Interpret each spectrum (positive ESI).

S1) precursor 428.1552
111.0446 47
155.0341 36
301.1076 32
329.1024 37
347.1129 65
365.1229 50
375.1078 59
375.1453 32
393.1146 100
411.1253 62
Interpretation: C19H26NO10+; most likely C19H22O10 as [M+NH4]+. No structure assigned. Eluted at 3.3 min.
Peaks:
111.0446 C6H7O2+
155.0341 C7H7O4+
301.1076 C17H17O5+
329.1024 C18H17O6+ (CH9NO4 lost)
347.1129 C18H19O7+ (CH7NO3 lost)
365.1229 C18H21O8+ (CH5NO2 lost)
375.1078 C19H19O8+ (2 H2O + NH3 lost)

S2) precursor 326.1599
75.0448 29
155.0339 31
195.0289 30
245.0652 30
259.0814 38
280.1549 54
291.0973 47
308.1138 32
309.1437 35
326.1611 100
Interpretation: C16H24NO6+; most likely C16H23NO6 as [M+H]+. No structure assigned. This scan alone may not settle the call. Eluted at 3.3 min.
Peaks:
75.0448 C3H7O2+
155.0339 C7H7O4+
195.0289 C9H7O5+
280.1549 C15H22NO4+ (CH2O2 lost)
326.1611 C16H24NO6+ precursor

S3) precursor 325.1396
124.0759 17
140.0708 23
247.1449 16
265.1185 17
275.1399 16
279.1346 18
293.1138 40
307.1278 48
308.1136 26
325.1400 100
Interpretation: Composition C15H21N2O6+; not identified further. This scan alone may not settle the call. Eluted at 3.3 min.
Peaks:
124.0759 C7H10NO+
140.0708 C7H10NO2+
247.1449 C14H19N2O2+ (CH2O4 lost)
265.1185 C13H17N2O4+ (C2H4O2 lost)
279.1346 C14H19N2O4+ (CH2O2 lost)
293.1138 C14H17N2O5+ (CH4O lost)
308.1136 C15H18NO6+ (NH3 lost)
325.1400 C15H21N2O6+ precursor

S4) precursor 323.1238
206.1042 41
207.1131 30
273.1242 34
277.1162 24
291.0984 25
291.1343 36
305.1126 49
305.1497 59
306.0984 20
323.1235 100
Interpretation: Best ion formula, uncertain: C15H19N2O6+. This scan alone may not settle the call. Eluted at 3.3 min.

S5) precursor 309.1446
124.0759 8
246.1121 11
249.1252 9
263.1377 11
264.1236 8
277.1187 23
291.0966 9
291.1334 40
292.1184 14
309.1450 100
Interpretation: Composition C15H21N2O5+; not identified further. Eluted at 3.3 min.
Peaks:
124.0759 C7H10NO+
246.1121 C14H16NO3+ (CH5NO2 lost)
264.1236 C14H18NO4+ (CH3NO lost)
277.1187 C14H17N2O4+ (CH4O lost)
292.1184 C15H18NO5+ (NH3 lost)
309.1450 C15H21N2O5+ precursor

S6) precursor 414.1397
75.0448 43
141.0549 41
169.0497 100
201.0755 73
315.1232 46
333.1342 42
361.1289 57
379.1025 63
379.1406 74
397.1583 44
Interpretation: C18H24NO10+; most likely C18H20O10 as [M+NH4]+. No structure assigned. Eluted at 3.3 min.
Peaks:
75.0448 C3H7O2+
141.0549 C7H9O3+
169.0497 C8H9O4+
201.0755 C9H13O5+
379.1025 C18H19O9+ (H2O + NH3 lost)

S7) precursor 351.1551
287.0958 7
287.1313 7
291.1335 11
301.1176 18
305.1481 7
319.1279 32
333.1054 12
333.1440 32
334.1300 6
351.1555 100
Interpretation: Best ion formula, uncertain: C17H23N2O6+. Eluted at 3.3 min.

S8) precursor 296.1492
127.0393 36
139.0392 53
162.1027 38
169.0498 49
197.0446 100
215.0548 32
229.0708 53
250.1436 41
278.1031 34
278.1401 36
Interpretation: Neutral losses: H2O to 278.1401, CH2O2 to 250.1436. Low-mass fragments fit 162.1027 C9H12N3+, 139.0392 C7H7O3+, 127.0393 C6H7O3+. Eluted at 3.3 min.

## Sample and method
Source given for the study: environmental samples
Acquired on: Q Exactive
Preparation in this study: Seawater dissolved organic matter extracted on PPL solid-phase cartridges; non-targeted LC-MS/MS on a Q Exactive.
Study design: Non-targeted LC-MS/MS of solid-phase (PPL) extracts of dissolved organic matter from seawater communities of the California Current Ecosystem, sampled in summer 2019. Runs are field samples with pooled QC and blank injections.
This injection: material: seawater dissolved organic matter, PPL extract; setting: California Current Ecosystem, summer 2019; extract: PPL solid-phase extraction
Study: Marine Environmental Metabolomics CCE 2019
